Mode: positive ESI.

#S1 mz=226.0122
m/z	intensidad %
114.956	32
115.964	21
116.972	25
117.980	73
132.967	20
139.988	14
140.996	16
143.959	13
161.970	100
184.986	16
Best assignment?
Likely inorganic or metal-containing ion. (p = 0.80). tR 410 s.

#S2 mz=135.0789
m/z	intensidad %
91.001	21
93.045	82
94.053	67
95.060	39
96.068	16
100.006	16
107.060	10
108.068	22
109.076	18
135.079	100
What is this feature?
Losses from the precursor: HCN to 108.068. By mass alone: 107.060 C6H7N2+, 95.060 C5H7N2+, 93.045 C5H5N2+. No confident formula. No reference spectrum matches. tR 407 s.

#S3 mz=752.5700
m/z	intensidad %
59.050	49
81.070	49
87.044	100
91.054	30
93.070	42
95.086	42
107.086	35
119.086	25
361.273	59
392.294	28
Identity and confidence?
By mass alone: 119.086 C9H11+, 107.086 C8H11+, 95.086 C7H11+, 93.070 C7H9+, 91.054 C7H7+, 87.044 C4H7O2+, 81.070 C6H9+, 59.050 C3H7O+. Commonly read as 91.054 (benzyl or tropylium), though other structures fit. Ranked ion formulas (unconfirmed): C43H78NO9+ 0.22. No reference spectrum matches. tR 414 s.

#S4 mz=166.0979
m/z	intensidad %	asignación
83.061	18	C4H7N2+ loss of C4H5NO
102.956	5
107.060	7	C6H7N2+ loss of C2H5NO
120.081	6
122.071	35	C6H8N3+ loss of C2H4O
124.087	100	C6H10N3+ loss of C2H2O
125.071	11	C6H9N2O+ loss of C2H3N
125.082	58
148.087	11	C8H10N3+ loss of H2O
166.097	42	C8H12N3O+ (precursor)
Annotation?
Likely formula C8H11N3O ([M+H]+, ion C8H12N3O+). (p = 0.88). tR 441 s.
Chance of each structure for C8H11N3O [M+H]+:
- N-(2,5-dimethylpyrimidin-4-yl)acetamide, CC(=O)Nc1nc(C)ncc1C (in silico) (9%)
- CC(=O)Nc1cnc(C)nc1C (in silico) (4%)
- CC(=O)Nc1nc(C)cnc1C (in silico) (4%)
- none of these (83%)

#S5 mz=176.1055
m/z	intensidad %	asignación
82.053	30
93.045	6
94.053	17
95.060	17
108.068	6
134.071	42
135.079	100	C7H12NaO+ loss of C2H3N
136.086	5
161.082	6
176.106	66	C9H15NNaO+ (precursor)
Annotation?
Ion formula probably C9H15NNaO+. This ion alone may not settle the call. (p = 0.63). tR 412 s.

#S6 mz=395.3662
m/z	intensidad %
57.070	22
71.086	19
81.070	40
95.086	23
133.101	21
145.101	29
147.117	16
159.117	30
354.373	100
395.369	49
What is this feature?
By mass alone: 159.117 C12H15+, 147.117 C11H15+, 145.101 C11H13+, 95.086 C7H11+, 81.070 C6H9+, 71.086 C5H11+, 57.070 C4H9+. No confident formula. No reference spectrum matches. tR 422 s.

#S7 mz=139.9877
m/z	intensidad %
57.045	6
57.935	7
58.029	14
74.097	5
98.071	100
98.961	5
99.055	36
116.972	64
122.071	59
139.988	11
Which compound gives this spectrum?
Likely inorganic or metal-containing ion. A better scan would help confirm this. (p = 0.78). tR 402 s.

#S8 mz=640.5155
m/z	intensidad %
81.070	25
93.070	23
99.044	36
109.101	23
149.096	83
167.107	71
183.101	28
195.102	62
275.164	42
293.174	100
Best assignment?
Ranked ion formulas (unconfirmed): C37H70NO7+ 0.55. If C37H70NO7+: fragments: 293.174 C17H25O4+, 275.164 C17H23O3+, 195.102 C11H15O3+, 183.101 C10H15O3+, 167.107 C10H15O2+, 149.096 C10H13O+, 109.101 C8H13+, 99.044 C5H7O2+, 93.070 C7H9+, 81.070 C6H9+. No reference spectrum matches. tR 408 s.

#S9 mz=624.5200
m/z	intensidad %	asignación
149.096	28	C10H13O+
151.112	29	C10H15O+
153.091	47	C9H13O2+
165.091	32	C10H13O2+
167.107	62	C10H15O2+
183.102	93	C10H15O3+
195.102	100	C11H15O3+
213.112	32	C11H17O4+
277.180	42	C17H25O3+
295.190	37	C17H27O4+
What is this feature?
Ion formula probably C37H70NO6+. (p = 0.52). tR 419 s.

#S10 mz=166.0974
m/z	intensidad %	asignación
83.061	21	C4H7N2+ loss of C4H5NO
102.956	4
107.060	9	C6H7N2+ loss of C2H5NO
122.071	46	C6H8N3+ loss of C2H4O
124.087	100	C6H10N3+ loss of C2H2O
125.082	83
125.972	7
138.103	5	C7H12N3+ loss of CO
148.087	9	C8H10N3+ loss of H2O
166.098	46	C8H12N3O+ (precursor)
Identity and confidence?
Likely formula C8H11N3O ([M+H]+, ion C8H12N3O+). (p = 0.87). tR 404 s.
Chance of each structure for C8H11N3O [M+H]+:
- N-[(2-methylpyrimidin-4-yl)methyl]acetamide, CC(=O)NCc1ccnc(C)n1 (5%)
- CC(=O)Cc1cnc(C)nc1N (in silico) (5%)
- Cc1ncc(CCC=O)c(N)n1 (in silico) (3%)
- none of these (87%)

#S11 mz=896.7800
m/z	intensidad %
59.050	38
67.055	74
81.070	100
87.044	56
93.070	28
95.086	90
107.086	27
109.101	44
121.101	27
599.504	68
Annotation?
By mass alone: 109.101 C8H13+, 107.086 C8H11+, 95.086 C7H11+, 93.070 C7H9+, 87.044 C4H7O2+, 81.070 C6H9+, 67.055 C5H7+, 59.050 C3H7O+. No confident formula. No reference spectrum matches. tR 440 s.

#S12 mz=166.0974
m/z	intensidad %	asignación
83.061	15	C4H7N2+ loss of C4H5NO
102.957	5
107.060	7	C6H7N2+ loss of C2H5NO
120.081	5
122.071	41	C6H8N3+ loss of C2H4O
124.087	100	C6H10N3+ loss of C2H2O
125.082	70
125.972	4
148.087	7	C8H10N3+ loss of H2O
166.098	39	C8H12N3O+ (precursor)
Annotation?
Likely formula C8H11N3O ([M+H]+, ion C8H12N3O+). (p = 0.88). tR 430 s.
Chance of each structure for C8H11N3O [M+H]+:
- N-[(2-methylpyrimidin-4-yl)methyl]acetamide, CC(=O)NCc1ccnc(C)n1 (5%)
- CC(=O)Cc1cnc(C)nc1N (in silico) (5%)
- Cc1ncc(CCC=O)c(N)n1 (in silico) (3%)
- none of these (87%)

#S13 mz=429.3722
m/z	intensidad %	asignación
60.081	11
69.070	11	C5H9+
81.070	16	C6H9+
85.029	100	C4H5O2+
95.085	23	C7H11+
109.101	18	C8H13+
121.065	15	C8H9O+
165.091	29	C10H13O2+
411.362	30	C29H47O+ loss of H2O
429.374	42	C29H49O2+ (precursor)
Annotation?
Ion formula probably C29H49O2+. A better scan would help confirm this. (p = 0.67). tR 401 s.

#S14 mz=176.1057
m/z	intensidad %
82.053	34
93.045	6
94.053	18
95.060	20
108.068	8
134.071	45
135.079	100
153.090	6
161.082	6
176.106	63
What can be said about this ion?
No confident formula. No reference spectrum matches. tR 423 s.

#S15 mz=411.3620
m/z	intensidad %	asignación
57.070	3	C4H9+
69.070	3	C5H9+
71.086	2	C5H11+
81.070	21	C6H9+
95.086	6	C7H11+
107.049	4	C7H7O+
109.101	4	C8H13+
135.117	3	C10H15+
157.101	4	C12H13+
411.362	100	C29H47O+ (precursor)
Identity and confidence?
Likely formula C29H46O ([M+H]+, ion C29H47O+). Class: Steroids and steroid derivatives. (p = 0.81). tR 412 s.
Chance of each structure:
- Stigmasta-3,5-dien-7-one, CCC(CCC(C)C1CCC2C3C(=O)C=C4C=CCCC4(C)C3CCC12C)C(C)C as [M+H]+ (32%)
- CCC(CCC(C)C1CCC2C3C(=O)C=C4CC(O)CCC4(C)C3CCC12C)C(C)C as [M+H-H2O]+ (6%)
- Stigmasta-4,6-dien-3-one, CCC(CCC(C)C1CCC2C3C=CC4=CC(=O)CCC4(C)C3CCC12C)C(C)C as [M+H]+ (4%)
- none of these (58%)

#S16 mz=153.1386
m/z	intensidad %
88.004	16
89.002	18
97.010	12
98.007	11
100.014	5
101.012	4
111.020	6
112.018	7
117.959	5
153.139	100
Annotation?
Ion formula probably C9H17N2+. This ion alone may not settle the call. tR 434 s.

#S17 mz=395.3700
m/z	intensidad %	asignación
71.086	28	C5H11+
81.070	53	C6H9+
85.101	31	C6H13+
95.085	38	C7H11+
105.070	24	C8H9+
133.101	31
145.101	64	C11H13+
147.117	30	C11H15+
159.117	49	C12H15+
395.368	100	C29H47+ (precursor)
Which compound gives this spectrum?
Likely formula C29H50O2 ([M+H-2H2O]+, ion C29H47+). Class: Steroids and steroid derivatives. (p = 0.85). tR 433 s.

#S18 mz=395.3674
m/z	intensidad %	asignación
71.086	37	C5H11+
81.070	78	C6H9+
95.086	52	C7H11+
105.070	32	C8H9+
107.086	32	C8H11+
133.101	49
145.101	85	C11H13+
147.117	46	C11H15+
159.117	64	C12H15+
395.369	100	C29H47+ (precursor)
Best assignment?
Likely formula C29H50O2 ([M+H-2H2O]+, ion C29H47+). Class: Steroids and steroid derivatives. (p = 0.86). tR 412 s.

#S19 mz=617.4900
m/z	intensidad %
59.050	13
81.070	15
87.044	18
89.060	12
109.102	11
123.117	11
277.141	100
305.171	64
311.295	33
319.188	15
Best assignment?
Ion formula probably C37H70KO4+. This ion alone may not settle the call. tR 441 s.

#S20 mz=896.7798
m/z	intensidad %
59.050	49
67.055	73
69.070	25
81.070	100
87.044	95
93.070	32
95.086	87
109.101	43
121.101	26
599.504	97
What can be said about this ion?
By mass alone: 109.101 C8H13+, 95.086 C7H11+, 93.070 C7H9+, 87.044 C4H7O2+, 81.070 C6H9+, 69.070 C5H9+, 67.055 C5H7+, 59.050 C3H7O+. No confident formula. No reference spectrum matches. tR 427 s.

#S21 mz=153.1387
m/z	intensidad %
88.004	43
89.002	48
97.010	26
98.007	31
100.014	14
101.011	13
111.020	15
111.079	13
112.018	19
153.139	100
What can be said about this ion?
Ion formula C9H17N2+; adduct and structure open. This ion alone may not settle the call. Some main peaks are unassigned, so the spectrum may be mixed. tR 412 s.

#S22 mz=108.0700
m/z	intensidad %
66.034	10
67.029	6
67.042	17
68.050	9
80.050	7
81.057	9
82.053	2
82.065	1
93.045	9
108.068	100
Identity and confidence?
By mass alone: 93.045 C5H5N2+, 80.050 C5H6N+, 68.050 C4H6N+, 67.029 C3H3N2+, 66.034 C4H4N+. No confident formula. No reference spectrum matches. tR 407 s.

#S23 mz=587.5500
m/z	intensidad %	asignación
59.050	2	C3H7O+
87.044	2	C4H7O2+
95.086	4	C7H11+
109.101	2	C8H13+
237.220	1
261.147	1
275.161	6
297.279	6	C19H37O2+
377.375	9	C24H50NaO+
587.548	100	C36H72N2NaO2+ (precursor)
Annotation?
Ion formula probably C36H72N2NaO2+. This ion alone may not settle the call. (p = 0.65). tR 436 s.

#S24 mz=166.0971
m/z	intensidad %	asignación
83.061	18	C4H7N2+ loss of C4H5NO
84.946	6
102.956	6
107.061	7	C6H7N2+ loss of C2H5NO
122.071	40	C6H8N3+ loss of C2H4O
124.087	100	C6H10N3+ loss of C2H2O
125.082	69
125.972	9
148.087	7	C8H10N3+ loss of H2O
166.098	40	C8H12N3O+ (precursor)
Identity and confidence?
Likely formula C8H11N3O ([M+H]+, ion C8H12N3O+). (p = 0.87). tR 416 s.
Chance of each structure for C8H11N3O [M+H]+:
- N-[(2-methylpyrimidin-4-yl)methyl]acetamide, CC(=O)NCc1ccnc(C)n1 (5%)
- CC(=O)Cc1cnc(C)nc1N (in silico) (5%)
- Cc1ncc(CCC=O)c(N)n1 (in silico) (3%)
- none of these (87%)

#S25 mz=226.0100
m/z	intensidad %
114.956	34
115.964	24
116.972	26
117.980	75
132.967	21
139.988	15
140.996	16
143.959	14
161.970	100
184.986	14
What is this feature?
Likely inorganic or metal-containing ion. (p = 0.80). tR 437 s.

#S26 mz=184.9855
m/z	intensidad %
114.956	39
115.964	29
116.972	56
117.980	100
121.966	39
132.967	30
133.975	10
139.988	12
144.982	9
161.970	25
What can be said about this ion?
Likely inorganic or metal-containing ion. (p = 0.80). tR 428 s.

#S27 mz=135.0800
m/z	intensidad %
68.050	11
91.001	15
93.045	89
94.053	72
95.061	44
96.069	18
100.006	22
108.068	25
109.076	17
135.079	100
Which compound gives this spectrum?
Losses from the precursor: HCN to 108.068. By mass alone: 95.061 C5H7N2+, 93.045 C5H5N2+, 68.050 C4H6N+. No confident formula. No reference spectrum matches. tR 420 s.

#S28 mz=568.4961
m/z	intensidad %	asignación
85.065	27	C5H9O+
99.044	100	C5H7O2+
101.060	36	C5H9O2+
113.060	33	C6H9O2+
129.055	17	C6H9O3+
133.101	50
147.117	18	C11H15+
175.112	56	C12H15O+
193.122	77	C12H17O2+
211.133	92	C12H19O3+
What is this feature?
Ion formula probably C34H66NO5+. A better scan would help confirm this. (p = 0.73). tR 428 s.

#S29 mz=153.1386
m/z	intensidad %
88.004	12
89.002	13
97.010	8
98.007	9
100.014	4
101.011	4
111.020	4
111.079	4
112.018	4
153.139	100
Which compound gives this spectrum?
Ion formula probably C9H17N2+. A better scan would help confirm this. tR 444 s.

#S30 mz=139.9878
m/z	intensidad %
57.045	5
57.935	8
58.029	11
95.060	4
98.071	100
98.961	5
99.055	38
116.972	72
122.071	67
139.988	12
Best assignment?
Likely inorganic or metal-containing ion. A better scan would help confirm this. (p = 0.78). tR 413 s.

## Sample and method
Organism: Homo sapiens
Acquired on: Q Exactive
Preparation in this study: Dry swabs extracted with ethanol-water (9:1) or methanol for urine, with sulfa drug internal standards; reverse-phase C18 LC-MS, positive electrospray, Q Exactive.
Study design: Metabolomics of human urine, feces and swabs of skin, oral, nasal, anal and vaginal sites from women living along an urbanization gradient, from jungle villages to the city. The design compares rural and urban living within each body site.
Material: nasal cavity
Extract: ethanol-water (9:1)
Clinical group: healthy
Method: C18 positive ESI, Q Exactive
Title: Amerindians UrbanizationGradient
